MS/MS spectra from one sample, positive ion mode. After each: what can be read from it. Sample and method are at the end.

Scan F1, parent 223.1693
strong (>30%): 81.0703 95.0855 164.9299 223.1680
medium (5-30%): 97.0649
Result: Tentative composition C14H23O2+. The spectrum may be mixed. Elutes at 22.2 min. CE 25.
Peak formulas, by exact mass: 81.0703 C6H9+; 95.0855 C7H11+; 97.0649 C6H9O+; 223.1680 C14H23O2+ (precursor)

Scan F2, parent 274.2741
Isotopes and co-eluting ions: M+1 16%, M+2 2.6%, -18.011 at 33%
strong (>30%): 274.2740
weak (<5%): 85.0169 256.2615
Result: Composition C16H36NO2+; not identified further. A better scan would help confirm this. Elutes at 22.3 min. CE 25.

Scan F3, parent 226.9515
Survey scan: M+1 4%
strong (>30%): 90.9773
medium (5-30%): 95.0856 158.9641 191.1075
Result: Probably not a sample metabolite as such: salt cluster ion, C3HO4F3Na3+. Elutes at 22.3 min. CE 25.

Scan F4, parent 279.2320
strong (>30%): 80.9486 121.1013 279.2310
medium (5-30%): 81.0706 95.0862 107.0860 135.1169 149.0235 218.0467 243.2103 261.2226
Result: By mass alone: 135.1169 C10H15+, 121.1013 C9H13+, 107.0860 C8H11+, 95.0862 C7H11+, 81.0706 C6H9+. Formula: undetermined. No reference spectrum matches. The spectrum may be mixed. Elutes at 22.3 min. CE 25.

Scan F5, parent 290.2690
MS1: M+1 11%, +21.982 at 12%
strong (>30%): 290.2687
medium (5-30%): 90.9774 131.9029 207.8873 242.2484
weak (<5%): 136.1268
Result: Composition C16H36NO3+; not identified further. Elutes at 22.3 min. CE 25.

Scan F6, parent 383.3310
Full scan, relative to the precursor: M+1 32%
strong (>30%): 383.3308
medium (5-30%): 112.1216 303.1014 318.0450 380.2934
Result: Tentative composition C27H43O+. A better scan would help confirm this. Elutes at 22.3 min. CE 25.

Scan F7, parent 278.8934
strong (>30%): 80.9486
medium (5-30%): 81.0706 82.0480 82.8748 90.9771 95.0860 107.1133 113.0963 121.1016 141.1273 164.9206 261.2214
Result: Likely inorganic or metal-containing ion. A better scan would help confirm this. The spectrum may be mixed. Elutes at 22.3 min. CE 25.

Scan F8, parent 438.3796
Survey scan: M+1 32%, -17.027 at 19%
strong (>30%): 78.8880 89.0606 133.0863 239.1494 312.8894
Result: Tentative composition C23H52NO6+. A better scan would help confirm this. Elutes at 22.3 min. CE 25.
Candidates for C23H48O6 [M+NH4]+, with the chance of each: 2-[2-[2-[2-(2-tridecoxyethoxy)ethoxy]ethoxy]ethoxy]ethanol, CCCCCCCCCCCCCOCCOCCOCCOCCOCCO (0.25); something else (0.75)
Peak formulas, by exact mass: 239.1494 C10H23O6+

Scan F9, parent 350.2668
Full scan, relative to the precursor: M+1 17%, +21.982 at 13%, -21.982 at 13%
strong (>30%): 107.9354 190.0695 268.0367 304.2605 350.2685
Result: Tentative composition C19H37NNaO3+. A better scan would help confirm this. Elutes at 22.3 min. CE 25.

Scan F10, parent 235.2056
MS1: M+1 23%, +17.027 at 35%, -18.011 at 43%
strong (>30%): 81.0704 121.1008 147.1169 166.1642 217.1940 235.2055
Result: Tentative composition C16H27O+. Elutes at 22.3 min. CE 25.
Peak formulas, by exact mass: 81.0704 C6H9+; 121.1008 C9H13+; 147.1169 C11H15+ (C5H12O lost); 235.2055 C16H27O+ (precursor)

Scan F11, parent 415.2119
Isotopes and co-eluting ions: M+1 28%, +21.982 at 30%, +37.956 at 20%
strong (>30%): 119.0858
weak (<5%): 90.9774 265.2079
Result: Tentative composition C24H31O6+. Elutes at 22.3 min. CE 25.
Candidates, with the chance of each: Schizandrin, COc1cc2c(c(OC)c1OC)-c1c(cc(OC)c(OC)c1OC)CC(C)(O)C(C)C2 as [M+H-H2O]+ (0.30); Dimethyldibenzylidene sorbitol, Cc1ccc(C2OC3COC(c4ccc(C)c(C)c4)OC3C(C(O)CO)O2)cc1C as [M+H]+ (0.08); CCc1ccc(C2OC3COC(c4ccc(CC)cc4)OC3C(C(O)CO)O2)cc1 as [M+H]+ (0.04); something else (0.58)
Peak formulas, by exact mass: 119.0858 C9H11+

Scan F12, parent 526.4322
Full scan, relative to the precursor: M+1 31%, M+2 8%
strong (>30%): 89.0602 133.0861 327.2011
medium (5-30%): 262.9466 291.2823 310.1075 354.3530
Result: Composition C27H60NO8+; not identified further. A better scan would help confirm this. Elutes at 22.3 min. CE 25.

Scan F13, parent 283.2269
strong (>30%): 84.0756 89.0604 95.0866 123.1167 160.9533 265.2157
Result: Likely formula C17H30O3 ([M+H]+, ion C17H31O3+). The spectrum may be mixed. Elutes at 22.3 min. CE 25.
Peak formulas, by exact mass: 95.0866 C7H11+; 123.1167 C9H15+

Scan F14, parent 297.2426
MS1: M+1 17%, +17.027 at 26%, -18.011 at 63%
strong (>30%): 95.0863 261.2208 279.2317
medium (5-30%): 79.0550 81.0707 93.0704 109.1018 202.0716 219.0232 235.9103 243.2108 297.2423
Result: Composition C18H33O3+; not identified further. Elutes at 22.4 min. CE 25.

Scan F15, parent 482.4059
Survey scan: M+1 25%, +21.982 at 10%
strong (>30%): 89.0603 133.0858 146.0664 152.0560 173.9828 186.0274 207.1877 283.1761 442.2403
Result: Composition C25H56NO7+; not identified further. Likely class: Organooxygen compounds. A better scan would help confirm this. Elutes at 22.4 min. CE 25.
Peak formulas, by exact mass: 152.0560 C4H10NO5+; 283.1761 C12H27O7+

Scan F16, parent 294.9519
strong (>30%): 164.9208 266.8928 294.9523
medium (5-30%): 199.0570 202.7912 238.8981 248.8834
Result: Likely inorganic or metal-containing ion. The spectrum may be mixed. Elutes at 22.4 min. CE 25.

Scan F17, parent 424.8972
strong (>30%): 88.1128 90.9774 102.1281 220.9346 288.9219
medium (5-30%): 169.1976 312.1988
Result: Likely inorganic or metal-containing ion. The spectrum may be mixed. Elutes at 22.4 min. CE 25.

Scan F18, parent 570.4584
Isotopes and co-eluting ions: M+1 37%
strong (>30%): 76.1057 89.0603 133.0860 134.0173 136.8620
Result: Likely formula C29H60O9 ([M+NH4]+, ion C29H64NO9+). Likely class: Organooxygen compounds. A better scan would help confirm this. Elutes at 22.4 min. CE 25.
Candidates for C29H60O9 [M+NH4]+, with the chance of each: CCCCCCCCCCCCCOCCOCCOCCOCCOCCOCCOCCOCCO (0.29); CC(C)CCCCCCCCCCOCCOCCOCCOCCOCCOCCOCCOCCO (0.04); CCCCCCCCCCCCOCC(C)OCCOCCOCCOCCOCCOCCOCCO (0.03); something else (0.64)
Peak formulas, by exact mass: 89.0603 C4H9O2+; 133.0860 C6H13O3+

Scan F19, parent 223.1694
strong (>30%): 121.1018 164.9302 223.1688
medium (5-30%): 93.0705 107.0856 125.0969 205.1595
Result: Composition C14H23O2+; not identified further. The spectrum may be mixed. Elutes at 22.4 min. CE 25.
Candidates for C14H22O2 [M+H]+, with the chance of each: CCC(=O)OCCC1=CCC2CC1C2(C)C (0.22); C=C1CC2COC(=O)C2(CCCCCC)C1 (0.05); 2-[(2-oxocyclohexyl)methyl]cycloheptan-1-one, O=C1CCCCCC1CC1CCCCC1=O (0.05); something else (0.68)
Peak formulas, by exact mass: 93.0705 C7H9+; 107.0856 C8H11+; 121.1018 C9H13+; 125.0969 C8H13O+ (C6H10O lost); 205.1595 C14H21O+ (H2O lost); 223.1688 C14H23O2+ (precursor)

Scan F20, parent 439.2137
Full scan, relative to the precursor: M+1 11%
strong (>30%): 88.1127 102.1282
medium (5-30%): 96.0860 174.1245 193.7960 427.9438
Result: By mass alone: 174.1245 C7H16N3O2+, 102.1282 C6H16N+, 88.1127 C5H14N+. Tentative formulas, best first: C15H31N6O9+, score 0.24. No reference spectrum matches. Elutes at 22.4 min. CE 25.

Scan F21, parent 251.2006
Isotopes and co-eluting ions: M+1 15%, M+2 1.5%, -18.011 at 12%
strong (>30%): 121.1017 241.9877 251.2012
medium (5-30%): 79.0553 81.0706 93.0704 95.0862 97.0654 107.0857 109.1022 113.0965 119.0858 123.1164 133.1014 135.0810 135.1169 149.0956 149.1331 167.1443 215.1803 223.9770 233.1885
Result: Composition C16H27O2+; not identified further. Elutes at 22.4 min. CE 25.
Peak formulas, by exact mass: 79.0553 C6H7+; 81.0706 C6H9+; 93.0704 C7H9+; 95.0862 C7H11+; 97.0654 C6H9O+; 107.0857 C8H11+; 109.1022 C8H13+; 113.0965 C7H13O+; 119.0858 C9H11+; 121.1017 C9H13+; 123.1164 C9H15+; 133.1014 C10H13+; 135.0810 C9H11O+; 135.1169 C10H15+; 149.1331 C11H17+; 167.1443 C11H19O+ (C5H8O lost); 215.1803 C16H23+ (2 H2O lost); 251.2012 C16H27O2+ (precursor)

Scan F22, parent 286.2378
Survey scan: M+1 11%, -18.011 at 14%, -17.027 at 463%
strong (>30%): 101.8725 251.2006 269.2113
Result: Composition C16H32NO3+; not identified further. Elutes at 22.4 min. CE 25.

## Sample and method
MS platform: Thermo Q Exactive Orbitrap
Method: positive ion mode
Run type: pooled QC
This injection: chromatography: Reversed phase; ACQUITY UPLC CSH C18 (150 x 2.1mm,1.7um); material: Renal cancer cells (RCC4)
Title: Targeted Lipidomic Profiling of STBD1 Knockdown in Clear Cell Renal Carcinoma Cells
